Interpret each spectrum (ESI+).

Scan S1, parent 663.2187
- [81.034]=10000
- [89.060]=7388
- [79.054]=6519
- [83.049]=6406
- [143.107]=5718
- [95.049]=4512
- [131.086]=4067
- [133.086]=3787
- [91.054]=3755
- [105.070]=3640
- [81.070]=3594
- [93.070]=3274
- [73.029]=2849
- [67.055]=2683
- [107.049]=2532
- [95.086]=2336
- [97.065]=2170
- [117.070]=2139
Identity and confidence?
Candidate ion formulas, none certain: C21H43O23+ 0.37. Fragments with one fitting formula: 143.107 C8H15O2+, 131.086 C10H11+, 117.070 C9H9+, 107.049 C7H7O+, 105.070 C8H9+, 97.065 C6H9O+, 95.086 C7H11+, 95.049 C6H7O+, 93.070 C7H9+, 91.054 C7H7+, 89.060 C4H9O2+, 83.049 C5H7O+, 81.070 C6H9+, 81.034 C5H5O+, 79.054 C6H7+, 73.029 C3H5O2+, 67.055 C5H7+. Commonly read as 91.054 (benzyl or tropylium), 89.060 (polyethylene glycol unit), though other structures fit. Observed at 4.6 min.

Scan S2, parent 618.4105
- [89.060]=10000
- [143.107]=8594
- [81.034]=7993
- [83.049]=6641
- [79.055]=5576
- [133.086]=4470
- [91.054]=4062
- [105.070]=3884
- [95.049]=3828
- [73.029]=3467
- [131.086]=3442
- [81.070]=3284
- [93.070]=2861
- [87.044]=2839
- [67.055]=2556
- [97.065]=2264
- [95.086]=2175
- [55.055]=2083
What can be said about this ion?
Fragments with one fitting formula: 143.107 C8H15O2+, 131.086 C10H11+, 105.070 C8H9+, 97.065 C6H9O+, 95.086 C7H11+, 95.049 C6H7O+, 93.070 C7H9+, 91.054 C7H7+, 89.060 C4H9O2+, 87.044 C4H7O2+, 83.049 C5H7O+, 81.070 C6H9+, 81.034 C5H5O+, 79.055 C6H7+, 73.029 C3H5O2+, 67.055 C5H7+, 55.055 C4H7+. Commonly read as 91.054 (benzyl or tropylium), 89.060 (polyethylene glycol unit), though other structures fit. Observed at 4.6 min.

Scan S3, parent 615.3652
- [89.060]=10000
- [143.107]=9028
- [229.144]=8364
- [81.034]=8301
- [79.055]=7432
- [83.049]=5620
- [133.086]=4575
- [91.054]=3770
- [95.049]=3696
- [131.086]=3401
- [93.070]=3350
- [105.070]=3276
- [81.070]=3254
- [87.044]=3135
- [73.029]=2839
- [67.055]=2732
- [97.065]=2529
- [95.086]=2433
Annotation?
Candidate ion formulas, none certain: C32H56O9P+ 0.39. Fragments with one fitting formula: 143.107 C8H15O2+, 131.086 C10H11+, 105.070 C8H9+, 97.065 C6H9O+, 95.086 C7H11+, 95.049 C6H7O+, 93.070 C7H9+, 91.054 C7H7+, 89.060 C4H9O2+, 87.044 C4H7O2+, 83.049 C5H7O+, 81.070 C6H9+, 81.034 C5H5O+, 79.055 C6H7+, 73.029 C3H5O2+, 67.055 C5H7+. Commonly read as 91.054 (benzyl or tropylium), 89.060 (polyethylene glycol unit), though other structures fit. Observed at 4.7 min.

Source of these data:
Sample origin: Homo sapiens
Instrument: Q Exactive
Study design: Study assesses how swabs used for collecting fecal samples affect LC-MS metabolomics. Swab types S1, S2 and S3 were extracted with water, ethanol or methanol at different concentrations, alongside swab-free blanks and fecal dilution series.
This injection: method: C18 RP-UHPLC Q Exactive positive; extract: 90% methanol; swab type: S1; material: feces
Dataset: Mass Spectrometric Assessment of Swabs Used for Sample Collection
